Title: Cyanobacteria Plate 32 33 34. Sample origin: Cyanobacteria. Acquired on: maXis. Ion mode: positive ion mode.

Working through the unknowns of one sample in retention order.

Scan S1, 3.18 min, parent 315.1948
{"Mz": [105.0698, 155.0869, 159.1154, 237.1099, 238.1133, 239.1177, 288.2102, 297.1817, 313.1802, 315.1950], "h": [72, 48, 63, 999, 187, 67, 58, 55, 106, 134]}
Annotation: Tentative composition C20H27O3+. A better scan would help confirm this. Much of the strong signal is not assigned to this ion.

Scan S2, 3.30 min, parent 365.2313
{"Mz": [105.0698, 107.0864, 145.0986, 147.1172, 161.1324, 168.0756, 255.1699, 315.1935, 347.2205, 348.2263], "h": [116, 83, 124, 219, 105, 90, 121, 315, 999, 170], "label": ["C8H9+", "C8H11+", "", "C11H15+", "C12H17+", "", "", "C20H27O3+ loss of CH6O2", "C21H31O4+ loss of H2O", ""]}
Annotation: Likely formula C21H32O5 ([M+H]+, ion C21H33O5+). Confidence 0.82.

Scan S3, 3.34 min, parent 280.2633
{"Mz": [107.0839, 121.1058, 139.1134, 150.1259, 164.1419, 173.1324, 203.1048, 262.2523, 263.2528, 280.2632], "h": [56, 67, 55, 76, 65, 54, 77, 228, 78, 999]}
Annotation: Tentative composition C18H34NO+. A better scan would help confirm this.

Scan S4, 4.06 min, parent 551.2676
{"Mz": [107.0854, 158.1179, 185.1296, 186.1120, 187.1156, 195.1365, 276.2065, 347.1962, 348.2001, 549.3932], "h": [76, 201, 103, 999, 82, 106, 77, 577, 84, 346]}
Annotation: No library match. No formula scored well. By mass alone: 158.1179 C8H16NO2+, 107.0854 C8H11+.

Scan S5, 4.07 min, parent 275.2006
{"Mz": [105.0695, 119.0854, 131.0858, 133.1011, 145.1011, 147.1167, 187.1102, 239.1766, 257.1900, 275.2000], "h": [257, 201, 178, 208, 191, 170, 188, 153, 158, 999], "label": ["C8H9+", "C9H11+", "C10H11+", "C10H13+", "C11H13+", "C11H15+", "", "", "C18H25O+ loss of H2O", "C18H27O2+ precursor"]}
Annotation: The ion is C18H27O2+. A better scan would help confirm this. Confidence 0.98.

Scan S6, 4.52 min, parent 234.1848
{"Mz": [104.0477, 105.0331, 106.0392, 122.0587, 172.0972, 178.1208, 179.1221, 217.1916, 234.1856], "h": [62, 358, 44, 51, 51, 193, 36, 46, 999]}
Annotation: The ion is C15H24NO+. A better scan would help confirm this.

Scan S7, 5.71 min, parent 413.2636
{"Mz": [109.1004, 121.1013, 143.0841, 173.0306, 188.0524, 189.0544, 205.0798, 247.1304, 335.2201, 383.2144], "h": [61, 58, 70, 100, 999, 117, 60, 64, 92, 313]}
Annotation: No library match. No formula scored well. By mass alone: 121.1013 C9H13+, 109.1004 C8H13+.

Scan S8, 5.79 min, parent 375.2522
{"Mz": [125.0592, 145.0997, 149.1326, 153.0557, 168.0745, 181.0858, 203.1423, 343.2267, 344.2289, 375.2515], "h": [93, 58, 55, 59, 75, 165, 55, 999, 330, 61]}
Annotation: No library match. No formula scored well. Losses from the precursor: CH4O to 343.2267. By mass alone: 149.1326 C11H17+.

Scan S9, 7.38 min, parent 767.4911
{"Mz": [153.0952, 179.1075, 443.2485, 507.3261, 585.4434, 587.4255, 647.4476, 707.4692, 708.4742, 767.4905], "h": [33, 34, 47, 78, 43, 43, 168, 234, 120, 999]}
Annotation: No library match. No formula scored well. Losses from the precursor: C2H4O2 to 707.4692, C6H12O6 to 587.4255.

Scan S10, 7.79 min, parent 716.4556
{"Mz": [133.1025, 145.1008, 341.1923, 539.3702, 557.3824, 599.3915, 649.3936, 650.3946, 651.4014, 661.3860], "h": [247, 187, 168, 319, 244, 341, 999, 380, 175, 189], "label": ["", "C11H13+", "", "C34H51O5+", "C34H53O6+", "C36H55O7+", "C36H57O10+ loss of CH9NO2", "", "C35H57NO10+•", ""]}
Annotation: Tentative composition C37H66NO12+. Another ion of the same compound would help confirm this. Confidence 0.66.

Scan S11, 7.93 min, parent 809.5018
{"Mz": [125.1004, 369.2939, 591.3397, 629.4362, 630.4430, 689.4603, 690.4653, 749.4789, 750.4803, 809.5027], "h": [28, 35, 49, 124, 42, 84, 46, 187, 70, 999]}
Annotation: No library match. No formula scored well. Losses from the precursor: C2H4O2 to 749.4789, C6H12O6 to 629.4362.

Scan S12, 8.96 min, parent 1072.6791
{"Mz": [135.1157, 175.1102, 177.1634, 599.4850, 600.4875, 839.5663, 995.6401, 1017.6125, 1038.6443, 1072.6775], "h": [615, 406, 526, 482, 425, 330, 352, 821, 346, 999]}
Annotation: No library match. No formula scored well.

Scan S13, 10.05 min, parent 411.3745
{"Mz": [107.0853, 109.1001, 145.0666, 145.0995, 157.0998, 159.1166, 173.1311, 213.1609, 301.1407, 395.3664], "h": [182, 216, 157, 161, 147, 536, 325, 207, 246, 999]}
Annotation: Tentative composition C28H47N2+. Much of the strong signal is not assigned to this ion.

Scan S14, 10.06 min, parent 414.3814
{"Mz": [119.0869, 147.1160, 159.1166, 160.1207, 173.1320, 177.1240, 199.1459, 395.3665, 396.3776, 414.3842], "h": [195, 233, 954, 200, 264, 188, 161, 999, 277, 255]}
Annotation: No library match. No formula scored well. By mass alone: 173.1320 C13H17+, 159.1166 C12H15+, 147.1160 C11H15+.

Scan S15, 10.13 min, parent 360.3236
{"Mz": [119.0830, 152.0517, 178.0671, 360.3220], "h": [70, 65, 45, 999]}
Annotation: The ion is C22H43NNaO+. Another ion of the same compound would help confirm this.
